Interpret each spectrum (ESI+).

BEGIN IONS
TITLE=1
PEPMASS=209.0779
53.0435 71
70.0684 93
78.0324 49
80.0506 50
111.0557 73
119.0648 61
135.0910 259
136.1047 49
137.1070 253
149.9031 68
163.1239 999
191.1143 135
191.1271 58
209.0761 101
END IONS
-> Composition C9H14NaO4+; not identified further. Another ion of the same compound would help confirm this. Some main peaks are unassigned, so the spectrum may be mixed. Elutes at 7.4 min.

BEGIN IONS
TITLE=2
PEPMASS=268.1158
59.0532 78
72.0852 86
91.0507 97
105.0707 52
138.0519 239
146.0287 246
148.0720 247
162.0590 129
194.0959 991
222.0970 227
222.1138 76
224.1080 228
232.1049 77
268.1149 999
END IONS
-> Composition C11H19NNaO5+; not identified further. Another ion of the same compound would help confirm this. Elutes at 7.4 min.

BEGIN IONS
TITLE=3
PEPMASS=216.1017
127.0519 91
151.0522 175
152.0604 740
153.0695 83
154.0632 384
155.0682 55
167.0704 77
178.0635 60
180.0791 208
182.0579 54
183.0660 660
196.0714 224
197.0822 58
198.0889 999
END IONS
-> Best ion formula, uncertain: C13H14NO2+. The call may need more than this one scan. Some main peaks are unassigned, so the spectrum may be mixed. Elutes at 7.4 min.

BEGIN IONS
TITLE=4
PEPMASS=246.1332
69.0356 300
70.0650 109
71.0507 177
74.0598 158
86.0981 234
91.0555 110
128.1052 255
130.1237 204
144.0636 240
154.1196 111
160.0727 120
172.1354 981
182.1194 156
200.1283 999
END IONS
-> Best ion formula, uncertain: C11H20NO5+. The call may need more than this one scan. Some main peaks are unassigned, so the spectrum may be mixed. Elutes at 7.4 min.

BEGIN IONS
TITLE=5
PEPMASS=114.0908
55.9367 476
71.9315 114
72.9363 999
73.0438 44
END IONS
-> Best ion formula, uncertain: C6H12NO+. Another ion of the same compound would help confirm this. Some main peaks are unassigned, so the spectrum may be mixed. Elutes at 7.4 min.

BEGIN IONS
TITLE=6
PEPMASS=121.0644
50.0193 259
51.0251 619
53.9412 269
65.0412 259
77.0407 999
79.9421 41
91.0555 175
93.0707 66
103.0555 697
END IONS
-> Composition C8H9O+; not identified further. Possibly formed in the source. Some main peaks are unassigned, so the spectrum may be mixed. Elutes at 7.4 min.

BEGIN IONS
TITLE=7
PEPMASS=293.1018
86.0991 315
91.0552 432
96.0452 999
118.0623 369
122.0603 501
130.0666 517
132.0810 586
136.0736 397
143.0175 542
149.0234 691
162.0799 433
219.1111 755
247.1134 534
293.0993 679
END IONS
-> Fragments with one fitting formula: 132.0810 C9H10N+, 96.0452 C5H6NO+, 91.0552 C7H7+. Possible markers: 91.0552 (benzyl or tropylium). No formula scored well. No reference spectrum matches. Elutes at 7.4 min.

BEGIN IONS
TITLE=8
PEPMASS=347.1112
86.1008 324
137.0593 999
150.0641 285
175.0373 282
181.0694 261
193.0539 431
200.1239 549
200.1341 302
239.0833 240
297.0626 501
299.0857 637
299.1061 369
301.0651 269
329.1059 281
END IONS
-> No formula scored well. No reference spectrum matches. Elutes at 7.4 min.

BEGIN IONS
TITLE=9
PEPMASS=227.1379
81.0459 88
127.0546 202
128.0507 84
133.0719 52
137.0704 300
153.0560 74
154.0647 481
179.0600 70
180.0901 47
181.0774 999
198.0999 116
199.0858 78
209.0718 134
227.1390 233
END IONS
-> No formula scored well. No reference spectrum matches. Elutes at 7.5 min.

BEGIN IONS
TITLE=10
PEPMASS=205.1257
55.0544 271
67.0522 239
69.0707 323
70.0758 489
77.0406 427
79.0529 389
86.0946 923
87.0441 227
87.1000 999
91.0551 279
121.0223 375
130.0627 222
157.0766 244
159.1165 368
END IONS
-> Composition C9H18NO4+; not identified further. The selected precursor is its M+1 isotope peak. Elutes at 7.5 min.

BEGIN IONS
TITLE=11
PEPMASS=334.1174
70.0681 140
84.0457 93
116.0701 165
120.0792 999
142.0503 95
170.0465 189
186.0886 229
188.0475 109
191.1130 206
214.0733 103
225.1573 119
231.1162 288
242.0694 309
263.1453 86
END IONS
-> Fragments with one fitting formula: 142.0503 C6H8NO3+, 116.0701 C5H10NO2+. No formula scored well. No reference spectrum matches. Elutes at 7.5 min.

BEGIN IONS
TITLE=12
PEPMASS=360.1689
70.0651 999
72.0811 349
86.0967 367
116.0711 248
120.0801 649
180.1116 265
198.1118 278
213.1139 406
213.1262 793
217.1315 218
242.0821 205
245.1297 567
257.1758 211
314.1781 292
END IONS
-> Fragments with one fitting formula: 116.0711 C5H10NO2+, 86.0967 C5H12N+, 72.0811 C4H10N+, 70.0651 C4H8N+. Possible markers: 86.0967 (leucine or isoleucine immonium), 70.0651 (proline immonium). No formula scored well. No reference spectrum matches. Elutes at 7.5 min.

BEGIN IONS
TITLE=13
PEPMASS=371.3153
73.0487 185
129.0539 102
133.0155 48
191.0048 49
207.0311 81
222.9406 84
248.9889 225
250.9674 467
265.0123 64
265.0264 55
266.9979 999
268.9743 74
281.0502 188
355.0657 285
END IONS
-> Likely siloxane background ion. Estimated probability 0.95. Elutes at 7.5 min.

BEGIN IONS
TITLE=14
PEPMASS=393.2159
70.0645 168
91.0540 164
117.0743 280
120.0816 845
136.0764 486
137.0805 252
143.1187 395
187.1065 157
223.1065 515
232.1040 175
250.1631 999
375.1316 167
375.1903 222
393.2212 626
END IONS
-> Fragments with one fitting formula: 143.1187 C7H15N2O+, 136.0764 C8H10NO+, 120.0816 C8H10N+, 91.0540 C7H7+, 70.0645 C4H8N+. Possible markers: 136.0764 (tyrosine immonium), 120.0816 (phenylalanine immonium), 91.0540 (benzyl or tropylium). No formula scored well. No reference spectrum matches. Elutes at 7.5 min.

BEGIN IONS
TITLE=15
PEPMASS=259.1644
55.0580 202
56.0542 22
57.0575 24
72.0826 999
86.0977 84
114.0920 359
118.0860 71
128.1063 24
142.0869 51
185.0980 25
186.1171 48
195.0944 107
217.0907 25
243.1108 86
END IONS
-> Fragments with one fitting formula: 142.0869 C7H12NO2+, 118.0860 C5H12NO2+, 114.0920 C6H12NO+. No formula scored well. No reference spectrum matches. Elutes at 7.5 min.

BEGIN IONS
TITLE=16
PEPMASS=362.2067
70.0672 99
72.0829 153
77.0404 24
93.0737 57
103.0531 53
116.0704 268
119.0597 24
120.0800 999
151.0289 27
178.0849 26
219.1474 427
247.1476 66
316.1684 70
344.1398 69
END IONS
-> [M+H]+ of C19H27N3O4; a weak lead is Phe-Val-Pro, CC(C)C(NC(=O)C(N)Cc1ccccc1)C(=O)N1CCCC1C(=O)O or something close to it. Class: Carboxylic acids and derivatives. Estimated probability 0.62. Elutes at 7.5 min.
Candidates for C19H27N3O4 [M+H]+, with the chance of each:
  Phe-Val-Pro, CC(C)C(NC(=O)C(N)Cc1ccccc1)C(=O)N1CCCC1C(=O)O (62%)
  other (38%)
Peaks:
  116.0704 C5H10NO2+
  120.0800 C8H10N+

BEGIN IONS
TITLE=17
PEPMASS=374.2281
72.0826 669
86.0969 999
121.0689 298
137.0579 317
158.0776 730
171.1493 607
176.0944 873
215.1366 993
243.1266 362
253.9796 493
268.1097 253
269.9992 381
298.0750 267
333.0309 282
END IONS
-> Losses from the precursor: C8H13NO5 to 171.1493. Fragments with one fitting formula: 86.0969 C5H12N+. Possible markers: 86.0969 (leucine or isoleucine immonium). No formula scored well. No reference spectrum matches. Elutes at 7.5 min.

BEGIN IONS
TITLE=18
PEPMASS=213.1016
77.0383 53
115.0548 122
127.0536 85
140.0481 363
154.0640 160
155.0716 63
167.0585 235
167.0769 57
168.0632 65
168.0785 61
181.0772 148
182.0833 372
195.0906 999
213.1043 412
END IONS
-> [M+H]+ of C13H12N2O; a weak lead is 2-(9H-beta-Carbolin-1-yl)ethanol, OCCc1nccc2c1[nH]c1ccccc12 or something close to it. This scan alone may not settle the call. Estimated probability 0.50. Elutes at 7.5 min.
Candidates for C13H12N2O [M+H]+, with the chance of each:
  2-(9H-beta-Carbolin-1-yl)ethanol, OCCc1nccc2c1[nH]c1ccccc12 (36%)
  2-(1H-perimidin-2-yl)ethanol, OCCC1=Nc2cccc3cccc(c23)N1 (3%)
  other (61%)
Peaks:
  77.0383 C6H5+
  115.0548 C9H7+ (loss of C4H6N2O)
  127.0536 C10H7+ (loss of C3H6N2O)
  181.0772 C12H9N2+ (loss of CH4O)
  182.0833 C12H10N2+•
  195.0906 C13H11N2+ (loss of H2O)
  213.1043 C13H13N2O+ (precursor)

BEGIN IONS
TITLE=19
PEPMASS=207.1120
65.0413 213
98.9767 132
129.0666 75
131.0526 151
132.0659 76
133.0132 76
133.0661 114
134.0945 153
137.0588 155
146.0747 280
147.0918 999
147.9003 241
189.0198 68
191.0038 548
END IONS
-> Ion C11H15N2O2+, likely [M+H]+ of C11H14N2O2; structure open. Some main peaks are unassigned, so the spectrum may be mixed. Elutes at 7.6 min.

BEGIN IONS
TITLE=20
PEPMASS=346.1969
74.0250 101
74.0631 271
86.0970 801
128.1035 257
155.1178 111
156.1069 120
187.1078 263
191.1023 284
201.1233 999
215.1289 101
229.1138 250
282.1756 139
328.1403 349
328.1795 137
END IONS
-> Best ion formula, uncertain: C15H28N3O6+. Estimated probability 0.81. Elutes at 7.6 min.
Candidates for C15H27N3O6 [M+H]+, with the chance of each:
  Leu-Asp-Val, CC(C)CC(N)C(=O)NC(CC(=O)O)C(=O)NC(C(=O)O)C(C)C (18%)
  Asp-Ile-Val, CCC(C)C(NC(=O)C(N)CC(=O)O)C(=O)NC(C(=O)O)C(C)C (16%)
  Asp-Leu-Val, CC(C)CC(NC(=O)C(N)CC(=O)O)C(=O)NC(C(=O)O)C(C)C (10%)
  Ile-Asp-Val, CCC(C)C(N)C(=O)NC(CC(=O)O)C(=O)NC(C(=O)O)C(C)C (5%)
  other (51%)
Peaks:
  86.0970 C5H12N+
  155.1178 C8H15N2O+
  187.1078 C8H15N2O3+
  191.1023 C7H15N2O4+
  201.1233 C9H17N2O3+
  215.1289 C11H19O4+

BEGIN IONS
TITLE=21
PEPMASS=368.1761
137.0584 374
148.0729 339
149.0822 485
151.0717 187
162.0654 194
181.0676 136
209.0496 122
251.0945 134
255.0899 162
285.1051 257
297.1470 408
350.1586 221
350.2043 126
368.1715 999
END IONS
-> No formula scored well. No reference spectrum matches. Elutes at 7.6 min.

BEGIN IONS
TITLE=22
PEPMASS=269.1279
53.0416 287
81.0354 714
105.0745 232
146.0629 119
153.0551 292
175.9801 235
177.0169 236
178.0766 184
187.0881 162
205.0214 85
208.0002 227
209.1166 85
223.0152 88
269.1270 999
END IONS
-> Ion C16H17N2O2+, likely [M+H]+ of C16H16N2O2; structure open. Some main peaks are unassigned, so the spectrum may be mixed. Elutes at 7.6 min.

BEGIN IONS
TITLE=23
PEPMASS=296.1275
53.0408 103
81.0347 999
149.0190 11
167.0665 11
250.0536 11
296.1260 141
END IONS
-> Best ion formula, uncertain: C18H18NO3+. Estimated probability 0.72. Elutes at 7.6 min.
Peaks:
  81.0347 C5H5O+
  296.1260 C18H18NO3+ (precursor)

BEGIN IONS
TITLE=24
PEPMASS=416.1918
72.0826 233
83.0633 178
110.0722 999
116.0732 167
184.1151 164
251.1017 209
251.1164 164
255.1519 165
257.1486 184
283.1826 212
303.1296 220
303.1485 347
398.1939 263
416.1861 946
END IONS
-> No formula scored well. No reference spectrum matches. Elutes at 7.6 min.

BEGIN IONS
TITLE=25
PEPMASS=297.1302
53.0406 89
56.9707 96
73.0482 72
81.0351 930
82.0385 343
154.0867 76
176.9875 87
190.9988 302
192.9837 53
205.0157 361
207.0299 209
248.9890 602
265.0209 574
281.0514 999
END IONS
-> Best ion formula, uncertain: C18H18NO3+. The selected precursor is its M+1 isotope peak. Elutes at 7.6 min.

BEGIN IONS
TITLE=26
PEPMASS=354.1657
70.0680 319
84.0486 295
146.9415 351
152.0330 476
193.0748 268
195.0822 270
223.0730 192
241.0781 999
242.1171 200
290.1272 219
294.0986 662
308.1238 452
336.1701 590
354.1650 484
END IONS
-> Composition C16H24N3O6+; not identified further. Another ion of the same compound would help confirm this. Elutes at 7.6 min.

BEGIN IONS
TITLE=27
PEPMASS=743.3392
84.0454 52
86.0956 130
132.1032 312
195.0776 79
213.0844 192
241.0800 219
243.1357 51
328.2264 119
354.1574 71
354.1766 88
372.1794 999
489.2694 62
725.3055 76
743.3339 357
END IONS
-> Fragments with one fitting formula: 132.1032 C6H14NO2+, 86.0956 C5H12N+, 84.0454 C4H6NO+. No formula scored well. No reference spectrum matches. Elutes at 7.6 min.

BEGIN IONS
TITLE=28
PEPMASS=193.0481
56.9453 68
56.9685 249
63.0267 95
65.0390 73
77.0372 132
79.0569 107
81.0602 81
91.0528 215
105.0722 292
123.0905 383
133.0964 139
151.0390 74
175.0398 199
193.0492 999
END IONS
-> Losses from the precursor: C2H2O to 151.0390. Fragments with one fitting formula: 65.0390 C5H5+. No formula scored well. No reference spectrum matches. Elutes at 7.6 min.

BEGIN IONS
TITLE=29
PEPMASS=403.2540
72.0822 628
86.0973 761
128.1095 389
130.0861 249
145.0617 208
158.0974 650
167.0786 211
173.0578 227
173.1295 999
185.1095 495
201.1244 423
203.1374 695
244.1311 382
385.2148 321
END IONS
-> Best ion formula, uncertain: C18H35N4O6+. Another ion of the same compound would help confirm this. Estimated probability 0.67. Elutes at 7.6 min.
Peaks:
  86.0973 C5H12N+
  130.0861 C6H12NO2+
  145.0617 C5H9N2O3+
  158.0974 C11H12N+
  173.0578 C9H7N3O+•
  173.1295 C8H17N2O2+
  201.1244 C9H17N2O3+

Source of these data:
Source given for the study: vinegar
Instrument: Agilent 5977B,  TripleTOF5600
Material: commercial vinegar
Project: Comprehensive Metabolomic Comparison of Five Cereal Vinegars Using Non-Targeted and Chemical Isotope Labeling LC-MS Analysis
